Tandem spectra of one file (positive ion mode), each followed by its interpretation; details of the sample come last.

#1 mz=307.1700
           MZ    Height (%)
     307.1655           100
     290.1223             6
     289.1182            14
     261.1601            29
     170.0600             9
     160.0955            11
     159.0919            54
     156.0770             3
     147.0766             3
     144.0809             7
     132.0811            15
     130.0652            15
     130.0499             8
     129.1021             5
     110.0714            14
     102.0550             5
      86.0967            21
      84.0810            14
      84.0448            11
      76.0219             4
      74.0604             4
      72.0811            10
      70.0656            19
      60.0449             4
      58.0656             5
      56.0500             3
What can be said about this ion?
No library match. Formula: undetermined. Fragments with one fitting formula: 159.0919 C10H11N2+, 147.0766 C5H11N2O3+, 144.0809 C10H10N+, 132.0811 C9H10N+, 130.0652 C9H8N+, 130.0499 C5H8NO3+, 110.0714 C5H8N3+, 102.0550 C4H8NO2+, 86.0967 C5H12N+, 84.0810 C5H10N+, 84.0448 C4H6NO+, 74.0604 C3H8NO+, 72.0811 C4H10N+, 70.0656 C4H8N+, 60.0449 C2H6NO+, 58.0656 C3H8N+, 56.0500 C3H6N+. Commonly read as 159.0919 (tryptophan immonium), 130.0652 (indole methylene), 110.0714 (histidine immonium), though other structures fit. RT 39 s.

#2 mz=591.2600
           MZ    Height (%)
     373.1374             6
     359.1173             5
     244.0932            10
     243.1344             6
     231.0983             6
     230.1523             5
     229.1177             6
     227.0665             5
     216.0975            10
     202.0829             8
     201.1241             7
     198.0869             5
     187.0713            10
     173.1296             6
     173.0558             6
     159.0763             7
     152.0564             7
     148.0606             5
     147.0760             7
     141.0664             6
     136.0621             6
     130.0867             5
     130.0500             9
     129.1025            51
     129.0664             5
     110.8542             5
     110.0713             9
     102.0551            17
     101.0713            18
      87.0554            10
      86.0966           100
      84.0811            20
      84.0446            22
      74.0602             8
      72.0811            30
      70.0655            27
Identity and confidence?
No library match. Formula: undetermined. Fragments with one fitting formula: 173.0558 C6H9N2O4+, 159.0763 C6H11N2O3+, 147.0760 C5H11N2O3+, 141.0664 C6H9N2O2+, 136.0621 C5H6N5+, 130.0867 C6H12NO2+, 130.0500 C5H8NO3+, 129.0664 C5H9N2O2+, 110.0713 C5H8N3+, 102.0551 C4H8NO2+, 101.0713 C4H9N2O+, 87.0554 C3H7N2O+, 86.0966 C5H12N+, 84.0811 C5H10N+, 84.0446 C4H6NO+, 74.0602 C3H8NO+, 72.0811 C4H10N+, 70.0655 C4H8N+. Commonly read as 86.0966 (leucine or isoleucine immonium), 84.0811 (lysine or pipecolate immonium), 84.0446 (glutamate or glutamine fragment), though other structures fit. RT 39 s.

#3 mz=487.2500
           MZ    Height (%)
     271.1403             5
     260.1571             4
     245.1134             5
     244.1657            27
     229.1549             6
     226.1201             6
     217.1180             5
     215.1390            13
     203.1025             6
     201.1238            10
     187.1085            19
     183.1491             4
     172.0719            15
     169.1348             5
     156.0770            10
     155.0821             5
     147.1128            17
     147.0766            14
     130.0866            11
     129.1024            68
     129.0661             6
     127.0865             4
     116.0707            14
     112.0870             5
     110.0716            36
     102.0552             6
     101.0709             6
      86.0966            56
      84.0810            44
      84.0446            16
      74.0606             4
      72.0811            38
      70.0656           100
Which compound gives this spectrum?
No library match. Formula: undetermined. Fragments with one fitting formula: 172.0719 C6H10N3O3+, 156.0770 C6H10N3O2+, 147.1128 C6H15N2O2+, 147.0766 C5H11N2O3+, 130.0866 C6H12NO2+, 129.0661 C5H9N2O2+, 116.0707 C5H10NO2+, 110.0716 C5H8N3+, 102.0552 C4H8NO2+, 101.0709 C4H9N2O+, 86.0966 C5H12N+, 84.0810 C5H10N+, 84.0446 C4H6NO+, 72.0811 C4H10N+, 70.0656 C4H8N+. Commonly read as 110.0716 (histidine immonium), 86.0966 (leucine or isoleucine immonium), 84.0810 (lysine or pipecolate immonium), though other structures fit. RT 40 s.

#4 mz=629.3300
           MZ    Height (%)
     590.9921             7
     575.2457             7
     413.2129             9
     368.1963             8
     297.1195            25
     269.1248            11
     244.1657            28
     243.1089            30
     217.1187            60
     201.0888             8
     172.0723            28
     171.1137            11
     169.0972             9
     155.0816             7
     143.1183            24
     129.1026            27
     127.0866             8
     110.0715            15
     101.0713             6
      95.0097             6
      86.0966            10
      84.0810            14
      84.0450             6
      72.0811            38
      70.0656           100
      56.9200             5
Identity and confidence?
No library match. Formula: undetermined. Fragments with one fitting formula: 169.0972 C8H13N2O2+, 155.0816 C7H11N2O2+, 143.1183 C7H15N2O+, 127.0866 C6H11N2O+, 110.0715 C5H8N3+, 101.0713 C4H9N2O+, 86.0966 C5H12N+, 84.0810 C5H10N+, 84.0450 C4H6NO+, 72.0811 C4H10N+, 70.0656 C4H8N+. Commonly read as 110.0715 (histidine immonium), 70.0656 (proline immonium), though other structures fit. RT 41 s.

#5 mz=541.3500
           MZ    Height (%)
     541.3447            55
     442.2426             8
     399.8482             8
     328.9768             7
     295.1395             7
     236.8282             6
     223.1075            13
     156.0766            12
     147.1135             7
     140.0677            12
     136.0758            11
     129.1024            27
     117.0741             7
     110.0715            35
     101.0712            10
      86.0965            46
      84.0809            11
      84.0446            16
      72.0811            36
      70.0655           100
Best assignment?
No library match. Candidate ion formulas, none certain: C29H45N6O4+ (score 0.10, explains 78%). Fragments with one fitting formula: 156.0766 C6H10N3O2+, 147.1135 C6H15N2O2+, 136.0758 C8H10NO+, 110.0715 C5H8N3+, 101.0712 C4H9N2O+, 86.0965 C5H12N+, 84.0809 C5H10N+, 84.0446 C4H6NO+, 72.0811 C4H10N+, 70.0655 C4H8N+. Commonly read as 110.0715 (histidine immonium), 86.0965 (leucine or isoleucine immonium), 84.0446 (glutamate or glutamine fragment), though other structures fit. RT 52 s.

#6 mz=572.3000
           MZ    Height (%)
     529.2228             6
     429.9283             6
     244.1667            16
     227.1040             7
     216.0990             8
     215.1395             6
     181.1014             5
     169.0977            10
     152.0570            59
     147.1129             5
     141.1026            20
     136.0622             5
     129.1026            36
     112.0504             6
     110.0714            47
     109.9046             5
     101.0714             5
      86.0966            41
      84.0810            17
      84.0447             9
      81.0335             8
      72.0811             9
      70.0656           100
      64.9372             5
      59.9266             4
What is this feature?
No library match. Formula: undetermined. Fragments with one fitting formula: 169.0977 C8H13N2O2+, 147.1129 C6H15N2O2+, 141.1026 C7H13N2O+, 112.0504 C4H6N3O+, 110.0714 C5H8N3+, 101.0714 C4H9N2O+, 86.0966 C5H12N+, 84.0810 C5H10N+, 84.0447 C4H6NO+, 81.0335 C5H5O+, 72.0811 C4H10N+, 70.0656 C4H8N+. Commonly read as 110.0714 (histidine immonium), 86.0966 (leucine or isoleucine immonium), 84.0810 (lysine or pipecolate immonium), though other structures fit. RT 57 s.

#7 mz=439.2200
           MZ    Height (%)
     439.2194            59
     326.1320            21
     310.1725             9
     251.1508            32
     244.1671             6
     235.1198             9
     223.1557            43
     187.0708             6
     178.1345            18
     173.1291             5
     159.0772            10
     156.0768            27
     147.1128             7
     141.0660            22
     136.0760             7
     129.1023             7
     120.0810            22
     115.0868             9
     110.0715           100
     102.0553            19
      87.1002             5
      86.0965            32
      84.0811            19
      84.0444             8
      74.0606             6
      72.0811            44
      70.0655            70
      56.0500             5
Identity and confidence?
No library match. Formula: undetermined. Fragments with one fitting formula: 156.0768 C6H10N3O2+, 147.1128 C6H15N2O2+, 141.0660 C6H9N2O2+, 136.0760 C8H10NO+, 120.0810 C8H10N+, 115.0868 C5H11N2O+, 110.0715 C5H8N3+, 102.0553 C4H8NO2+, 86.0965 C5H12N+, 84.0811 C5H10N+, 84.0444 C4H6NO+, 74.0606 C3H8NO+, 72.0811 C4H10N+, 70.0655 C4H8N+. Commonly read as 120.0810 (phenylalanine immonium), 110.0715 (histidine immonium), 86.0965 (leucine or isoleucine immonium), though other structures fit. RT 83 s.

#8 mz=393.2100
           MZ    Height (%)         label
     393.2088            50 C17H30N4NaO5+ (precursor)
     280.1279            20 C11H19N3NaO4+
     247.1458             6
     233.1649             9  C14H21N2O+
     219.1492            36  C13H19N2O+
     136.0753             8    C8H10NO+
     133.0611             8   C4H9N2O3+
     130.0863             5   C6H12NO2+
     130.0499             7    C5H8NO3+
     129.1024            12
     120.0811           100     C8H10N+
     110.0714            23     C5H8N3+
     106.9940             4
     104.0533             6
     102.0552             7    C4H8NO2+
      86.0966            68     C5H12N+
      84.0810            21     C5H10N+
      84.0446             9     C4H6NO+
      74.0602             4     C3H8NO+
      72.0811            57     C4H10N+
      70.0655            42      C4H8N+
      60.0448             5     C2H6NO+
Identity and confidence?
Ion formula probably C17H30N4NaO5+. This ion alone may not settle the call. (p = 0.85). RT 94 s.

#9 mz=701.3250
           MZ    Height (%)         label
     343.2089            20
     341.2162             5
     272.1722             6 C11H22N5O3+
     255.1452            20
     245.1708             4
     244.1662             7 C11H22N3O3+
     244.0930             8  C9H14N3O5+
     213.0868             5  C9H13N2O4+
     187.1083             5  C8H15N2O3+
     185.0924            12  C8H13N2O3+
     175.1196            21  C6H15N4O2+
     173.0923             8  C7H13N2O3+
     167.0819             5  C8H11N2O2+
     158.0926             5  C6H12N3O2+
     141.0659             6   C6H9N2O2+
     140.0813             6   C6H10N3O+
     129.1025             7
     129.0664             7   C5H9N2O2+
     115.0869             5   C5H11N2O+
     112.0872             6    C5H10N3+
     110.0713             4     C5H8N3+
     102.0554             4    C4H8NO2+
     101.0711            14    C4H9N2O+
      86.0967            55     C5H12N+
      84.0810            13     C5H10N+
      72.0812            20     C4H10N+
      70.0655           100      C4H8N+
What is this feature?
Ion formula probably C27H45N10O12+. (p = 0.59). RT 125 s.
Chance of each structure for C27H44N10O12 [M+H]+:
CC(N)C(=O)NCC(=O)NC(CC(=O)O)C(=O)NC(CC(=O)O)C(=O)NC(C)C(=O)N1CCCC1C(=O)NC(CCCN=C(N)N)C(=O)O 21%
none of these 79%

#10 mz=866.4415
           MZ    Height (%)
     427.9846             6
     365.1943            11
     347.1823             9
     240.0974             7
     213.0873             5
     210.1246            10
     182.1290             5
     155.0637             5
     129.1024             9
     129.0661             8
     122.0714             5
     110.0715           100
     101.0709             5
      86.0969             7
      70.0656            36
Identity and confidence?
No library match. Formula: undetermined. Fragments with one fitting formula: 129.0661 C5H9N2O2+, 122.0714 C6H8N3+, 110.0715 C5H8N3+, 101.0709 C4H9N2O+, 86.0969 C5H12N+, 70.0656 C4H8N+. Commonly read as 110.0715 (histidine immonium), 70.0656 (proline immonium), though other structures fit. RT 135 s.

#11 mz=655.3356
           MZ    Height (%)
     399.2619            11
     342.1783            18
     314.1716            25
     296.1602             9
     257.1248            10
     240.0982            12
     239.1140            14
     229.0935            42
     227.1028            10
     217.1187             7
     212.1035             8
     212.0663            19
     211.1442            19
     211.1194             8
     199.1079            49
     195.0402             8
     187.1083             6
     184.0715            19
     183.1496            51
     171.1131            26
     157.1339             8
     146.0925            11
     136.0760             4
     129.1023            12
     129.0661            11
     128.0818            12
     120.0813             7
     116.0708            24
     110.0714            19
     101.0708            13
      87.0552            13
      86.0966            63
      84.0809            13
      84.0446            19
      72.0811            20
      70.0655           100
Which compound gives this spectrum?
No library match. Formula: undetermined. Fragments with one fitting formula: 171.1131 C8H15N2O2+, 157.1339 C8H17N2O+, 146.0925 C5H12N3O2+, 129.0661 C5H9N2O2+, 128.0818 C5H10N3O+, 120.0813 C8H10N+, 116.0708 C5H10NO2+, 110.0714 C5H8N3+, 101.0708 C4H9N2O+, 87.0552 C3H7N2O+, 86.0966 C5H12N+, 84.0809 C5H10N+, 84.0446 C4H6NO+, 72.0811 C4H10N+, 70.0655 C4H8N+. Commonly read as 110.0714 (histidine immonium), 84.0446 (glutamate or glutamine fragment), 70.0655 (proline immonium), though other structures fit. RT 149 s.

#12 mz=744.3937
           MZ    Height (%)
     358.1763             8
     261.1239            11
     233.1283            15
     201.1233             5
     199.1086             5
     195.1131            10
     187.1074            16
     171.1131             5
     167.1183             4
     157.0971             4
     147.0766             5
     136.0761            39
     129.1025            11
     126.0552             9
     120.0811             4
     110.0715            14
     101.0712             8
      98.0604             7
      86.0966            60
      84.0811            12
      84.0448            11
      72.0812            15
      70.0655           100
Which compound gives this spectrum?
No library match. Formula: undetermined. Fragments with one fitting formula: 171.1131 C8H15N2O2+, 136.0761 C8H10NO+, 126.0552 C6H8NO2+, 110.0715 C5H8N3+, 101.0712 C4H9N2O+, 98.0604 C5H8NO+, 86.0966 C5H12N+, 84.0811 C5H10N+, 84.0448 C4H6NO+, 72.0812 C4H10N+, 70.0655 C4H8N+. Commonly read as 136.0761 (tyrosine immonium), 86.0966 (leucine or isoleucine immonium), 70.0655 (proline immonium), though other structures fit. RT 166 s.

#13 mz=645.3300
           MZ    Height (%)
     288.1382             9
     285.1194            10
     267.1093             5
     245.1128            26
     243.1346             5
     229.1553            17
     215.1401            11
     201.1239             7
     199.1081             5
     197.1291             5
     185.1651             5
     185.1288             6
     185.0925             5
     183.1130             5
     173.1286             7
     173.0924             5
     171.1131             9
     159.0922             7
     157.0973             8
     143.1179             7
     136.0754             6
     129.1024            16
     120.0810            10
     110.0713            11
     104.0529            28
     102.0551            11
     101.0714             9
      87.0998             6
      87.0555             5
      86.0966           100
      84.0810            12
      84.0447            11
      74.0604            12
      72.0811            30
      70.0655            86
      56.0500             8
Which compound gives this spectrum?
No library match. Formula: undetermined. Fragments with one fitting formula: 173.1286 C8H17N2O2+, 171.1131 C8H15N2O2+, 159.0922 C10H11N2+, 157.0973 C7H13N2O2+, 143.1179 C7H15N2O+, 120.0810 C8H10N+, 110.0713 C5H8N3+, 102.0551 C4H8NO2+, 101.0714 C4H9N2O+, 87.0555 C3H7N2O+, 86.0966 C5H12N+, 84.0810 C5H10N+, 84.0447 C4H6NO+, 74.0604 C3H8NO+, 72.0811 C4H10N+, 70.0655 C4H8N+, 56.0500 C3H6N+. Commonly read as 86.0966 (leucine or isoleucine immonium), 70.0655 (proline immonium), though other structures fit. RT 174 s.

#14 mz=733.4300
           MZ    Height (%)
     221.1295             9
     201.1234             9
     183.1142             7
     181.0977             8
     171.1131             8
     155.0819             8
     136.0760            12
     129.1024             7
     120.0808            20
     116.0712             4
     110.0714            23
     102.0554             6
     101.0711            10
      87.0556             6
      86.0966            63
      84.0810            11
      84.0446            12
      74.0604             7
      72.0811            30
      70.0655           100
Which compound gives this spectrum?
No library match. Formula: undetermined. Fragments with one fitting formula: 171.1131 C8H15N2O2+, 155.0819 C7H11N2O2+, 136.0760 C8H10NO+, 120.0808 C8H10N+, 110.0714 C5H8N3+, 102.0554 C4H8NO2+, 101.0711 C4H9N2O+, 87.0556 C3H7N2O+, 86.0966 C5H12N+, 84.0810 C5H10N+, 84.0446 C4H6NO+, 74.0604 C3H8NO+, 72.0811 C4H10N+, 70.0655 C4H8N+. Commonly read as 120.0808 (phenylalanine immonium), 110.0714 (histidine immonium), 86.0966 (leucine or isoleucine immonium), though other structures fit. RT 194 s.

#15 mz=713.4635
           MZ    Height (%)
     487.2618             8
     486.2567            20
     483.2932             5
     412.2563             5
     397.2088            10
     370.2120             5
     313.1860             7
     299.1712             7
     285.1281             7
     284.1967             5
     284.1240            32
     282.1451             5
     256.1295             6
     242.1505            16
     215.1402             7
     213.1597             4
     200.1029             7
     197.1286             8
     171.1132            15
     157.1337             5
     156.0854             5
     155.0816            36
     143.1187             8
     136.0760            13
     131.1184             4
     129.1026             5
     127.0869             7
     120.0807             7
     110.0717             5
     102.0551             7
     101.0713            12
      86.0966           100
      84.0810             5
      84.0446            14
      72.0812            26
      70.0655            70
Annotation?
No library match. Formula: undetermined. Fragments with one fitting formula: 171.1132 C8H15N2O2+, 157.1337 C8H17N2O+, 155.0816 C7H11N2O2+, 143.1187 C7H15N2O+, 136.0760 C8H10NO+, 127.0869 C6H11N2O+, 120.0807 C8H10N+, 102.0551 C4H8NO2+, 101.0713 C4H9N2O+, 86.0966 C5H12N+, 84.0810 C5H10N+, 84.0446 C4H6NO+, 72.0812 C4H10N+, 70.0655 C4H8N+. Commonly read as 86.0966 (leucine or isoleucine immonium), 70.0655 (proline immonium), though other structures fit. RT 200 s.

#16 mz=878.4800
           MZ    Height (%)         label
     404.2004            14
     403.1985            47 C20H27N4O5+
     385.1886             8 C20H25N4O4+
     313.2313             6
     312.2279            24 C16H30N3O3+
     306.1440             8
     289.1179             8 C15H17N2O4+
     288.1331             5
     285.1434             7
     284.1396            49 C16H18N3O2+
     271.1114             4    C20H15O+
     261.1239             4 C14H17N2O3+
     256.1463            25  C17H20O2+•
     242.1500             7 C11H20N3O3+
     229.1553             6 C11H21N2O3+
     214.1625            13
     213.1601            81 C11H21N2O2+
     211.1452             6 C11H19N2O2+
     199.1806             7  C11H23N2O+
     197.1279             4 C10H17N2O2+
     186.1686             8
     185.1654            55  C10H21N2O+
     183.1492             6  C10H19N2O+
     159.0920            34   C10H11N2+
     146.0604             5     C9H8NO+
     136.0755            26    C8H10NO+
     132.1020             5   C6H14NO2+
     125.0712            39    C6H9N2O+
     120.0809             8     C8H10N+
     110.0717             5     C5H8N3+
     104.0527             4
      86.0966            85     C5H12N+
      72.0812            51     C4H10N+
      70.0655           100      C4H8N+
Which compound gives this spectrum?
Ion formula probably C49H64N7O8+. Class: Carboxylic acids and derivatives. (p = 0.54). RT 219 s.

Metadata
Species: Mus musculus
Mass spectrometer: Q Exactive
Material: jejunum
Method: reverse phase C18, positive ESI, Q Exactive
Extract: methanol-water (1:1)
Project: ABX 3D Mouse Plates 1-16
